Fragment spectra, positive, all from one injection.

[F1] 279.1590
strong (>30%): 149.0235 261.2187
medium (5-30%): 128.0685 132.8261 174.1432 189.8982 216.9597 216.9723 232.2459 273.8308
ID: Likely formula C16H22O4 ([M+H]+, ion C16H23O4+). It comes off at 84.3 min.

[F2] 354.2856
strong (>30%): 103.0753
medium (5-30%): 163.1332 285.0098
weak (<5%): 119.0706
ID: Tentative composition C17H40NO6+. Class: Organooxygen compounds. (p = 0.68). It comes off at 84.7 min.
Candidates for C17H36O6 [M+NH4]+, with the chance of each: CCCCOCCOCCOCOCCOCCOCCCC (47%); not listed (53%)
Peak formulas, by exact mass: 103.0753 C5H11O2+; 119.0706 C5H11O3+; 163.1332 C8H19O3+

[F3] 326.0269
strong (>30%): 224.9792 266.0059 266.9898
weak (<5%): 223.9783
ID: Mass differences fit C2H4O2 to 266.0059. Ranked ion formulas (unconfirmed): C14H7F3NO5+ (90% of fragment height); C12H12N3O4S2+ (89% of fragment height). It comes off at 85.4 min.

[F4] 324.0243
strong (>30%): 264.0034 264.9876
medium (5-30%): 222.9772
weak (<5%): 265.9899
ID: Mass differences fit C2H4O2 to 264.0034. Ranked ion formulas (unconfirmed): C6H16NO10P2+ (80% of fragment height). It comes off at 85.4 min.

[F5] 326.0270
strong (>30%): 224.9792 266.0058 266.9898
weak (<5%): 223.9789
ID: Mass differences fit C2H4O2 to 266.0058. Ranked ion formulas (unconfirmed): C14H9NNaO7+ (80% of fragment height); C14H7F3NO5+ (87% of fragment height); C12H12N3O4S2+ (92% of fragment height). The first would be C14H9NO7 as [M+Na]+. It comes off at 84.4 min.

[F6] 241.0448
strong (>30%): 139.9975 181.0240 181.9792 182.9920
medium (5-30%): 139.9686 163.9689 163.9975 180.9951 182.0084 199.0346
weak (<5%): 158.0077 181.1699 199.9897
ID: Mass differences fit C2H2O to 199.0346, C2H4O2 to 181.0240. It comes off at 84.6 min.

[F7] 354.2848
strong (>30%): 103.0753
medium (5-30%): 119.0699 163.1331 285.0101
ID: Tentative composition C17H40NO6+. Class: Organooxygen compounds. (p = 0.68). It comes off at 83.6 min.
Candidates for C17H36O6 [M+NH4]+, with the chance of each: CCCCOCCOCCOCOCCOCCOCCCC (47%); not listed (53%)
Peak formulas, by exact mass: 103.0753 C5H11O2+; 119.0699 C5H11O3+; 163.1331 C8H19O3+

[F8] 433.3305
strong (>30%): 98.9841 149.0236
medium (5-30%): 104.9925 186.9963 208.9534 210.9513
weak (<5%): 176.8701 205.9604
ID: Tentative composition C27H45O4+. This scan alone may not settle the call. Much of the strong signal is not assigned to this ion. It comes off at 84.4 min.

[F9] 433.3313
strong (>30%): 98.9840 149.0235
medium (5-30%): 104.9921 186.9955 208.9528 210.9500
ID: Tentative composition C27H45O4+. This scan alone may not settle the call. Much of the strong signal is not assigned to this ion. It comes off at 85.5 min.

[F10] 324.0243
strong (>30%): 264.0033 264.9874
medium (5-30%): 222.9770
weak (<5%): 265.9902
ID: Mass differences fit C2H4O2 to 264.0033. Ranked ion formulas (unconfirmed): C11H12NNaO7P+ (83% of fragment height); C6H16NO10P2+ (83% of fragment height). It comes off at 84.4 min.

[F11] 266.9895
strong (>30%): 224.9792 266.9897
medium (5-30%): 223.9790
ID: Reads as inorganic or metal-containing ion. (p = 0.80). It comes off at 83.8 min.

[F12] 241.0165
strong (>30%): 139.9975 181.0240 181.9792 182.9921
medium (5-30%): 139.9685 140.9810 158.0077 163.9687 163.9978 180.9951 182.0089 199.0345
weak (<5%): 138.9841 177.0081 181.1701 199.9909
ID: Reads as calcium adduct ion (CaC4H13N2O5S+). (p = 0.69). It comes off at 83.5 min.

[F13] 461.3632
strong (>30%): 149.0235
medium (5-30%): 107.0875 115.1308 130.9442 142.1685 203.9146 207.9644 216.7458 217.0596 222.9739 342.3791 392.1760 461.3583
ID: Tentative composition C29H49O4+. This scan alone may not settle the call. (p = 0.70). It comes off at 82.8 min.
Candidates for C29H48O4 [M+H]+, with the chance of each: 1-O-decyl 2-O-undecyl benzene-1,2-dicarboxylate, CCCCCCCCCCCOC(=O)c1ccccc1C(=O)OCCCCCCCCCC (11%); not listed (89%)
Peak formulas, by exact mass: 149.0235 C8H5O3+; 461.3583 C29H49O4+ precursor

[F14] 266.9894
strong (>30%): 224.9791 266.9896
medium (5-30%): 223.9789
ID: Reads as inorganic or metal-containing ion. (p = 0.80). It comes off at 82.8 min.

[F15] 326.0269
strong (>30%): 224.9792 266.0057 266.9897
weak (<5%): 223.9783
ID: Mass differences fit C2H4O2 to 266.0057. Ranked ion formulas (unconfirmed): C14H7F3NO5+ (91% of fragment height). It comes off at 83.3 min.

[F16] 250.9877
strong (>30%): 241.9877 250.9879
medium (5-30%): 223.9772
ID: Reads as inorganic or metal-containing ion. (p = 0.80). It comes off at 84.5 min.

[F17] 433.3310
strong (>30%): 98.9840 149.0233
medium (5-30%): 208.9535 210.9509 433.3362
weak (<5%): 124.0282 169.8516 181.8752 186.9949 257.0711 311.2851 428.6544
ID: Tentative composition C27H45O4+. This scan alone may not settle the call. Much of the strong signal is not assigned to this ion. It comes off at 83.1 min.

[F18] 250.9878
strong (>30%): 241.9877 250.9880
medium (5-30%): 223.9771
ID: Reads as inorganic or metal-containing ion. (p = 0.80). It comes off at 83.4 min.

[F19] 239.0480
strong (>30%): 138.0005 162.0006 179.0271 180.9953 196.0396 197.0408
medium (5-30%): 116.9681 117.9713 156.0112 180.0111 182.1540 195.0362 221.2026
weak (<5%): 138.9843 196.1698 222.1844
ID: Reads as inorganic or metal-containing ion. This scan alone may not settle the call. (p = 0.78). It comes off at 83.1 min.

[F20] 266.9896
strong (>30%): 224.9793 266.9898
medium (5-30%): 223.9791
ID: Reads as inorganic or metal-containing ion. (p = 0.80). It comes off at 84.8 min.

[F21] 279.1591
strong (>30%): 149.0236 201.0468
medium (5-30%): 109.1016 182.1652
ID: Likely formula C16H22O4 ([M+H]+, ion C16H23O4+). Class: Benzene and substituted derivatives. (p = 0.82). It comes off at 83.3 min.
Candidates for C16H22O4 [M+H]+, with the chance of each: Dibutyl phthalate, CCCCOC(=O)c1ccccc1C(=O)OCCCC (34%); Diisobutyl phthalate, CC(C)COC(=O)c1ccccc1C(=O)OCC(C)C (6%); Octyl hydrogen phthalate, CCCCCCCCOC(=O)c1ccccc1C(=O)O (4%); 2-Methyl butyl propyl phthalate, CCCOC(=O)c1ccccc1C(=O)OCC(C)CC (3%); not listed (53%)
Peak formulas, by exact mass: 109.1016 C8H13+; 149.0236 C8H5O3+

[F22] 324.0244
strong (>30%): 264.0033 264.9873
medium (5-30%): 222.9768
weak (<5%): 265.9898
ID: Mass differences fit C2H4O2 to 264.0033. Ranked ion formulas (unconfirmed): C8H16KNO8P+ (80% of fragment height). It comes off at 83.4 min.

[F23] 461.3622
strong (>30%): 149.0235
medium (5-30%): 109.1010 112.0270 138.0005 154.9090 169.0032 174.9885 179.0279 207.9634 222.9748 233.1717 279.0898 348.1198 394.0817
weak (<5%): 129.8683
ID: Likely formula C29H48O4 ([M+H]+, ion C29H49O4+). Class: Benzene and substituted derivatives. This scan alone may not settle the call. (p = 0.74). It comes off at 83.8 min.
Candidates for C29H48O4 [M+H]+, with the chance of each: 1-O-decyl 2-O-undecyl benzene-1,2-dicarboxylate, CCCCCCCCCCCOC(=O)c1ccccc1C(=O)OCCCCCCCCCC (9%); 2-henicosoxycarbonylbenzoic acid, CCCCCCCCCCCCCCCCCCCCCOC(=O)c1ccccc1C(=O)O (5%); not listed (86%)
Peak formulas, by exact mass: 109.1010 C8H13+; 149.0235 C8H5O3+

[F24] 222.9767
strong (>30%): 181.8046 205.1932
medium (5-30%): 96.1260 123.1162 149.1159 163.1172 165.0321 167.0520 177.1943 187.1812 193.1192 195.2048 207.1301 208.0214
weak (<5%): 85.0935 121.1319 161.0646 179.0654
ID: Reads as inorganic or metal-containing ion. This scan alone may not settle the call. (p = 0.78). It comes off at 83.2 min.

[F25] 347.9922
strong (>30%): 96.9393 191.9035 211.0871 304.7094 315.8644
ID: Reads as inorganic or metal-containing ion. (p = 0.65). It comes off at 84.9 min.

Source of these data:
Organism: Homo sapiens
Mass spectrometer: LTQ Orbitrap Velos
This injection: material: Calu-3 2B4 cells; time: 18 hours; method: lipidomics, positive mode; treatment: icMERS-CoV infection
Title: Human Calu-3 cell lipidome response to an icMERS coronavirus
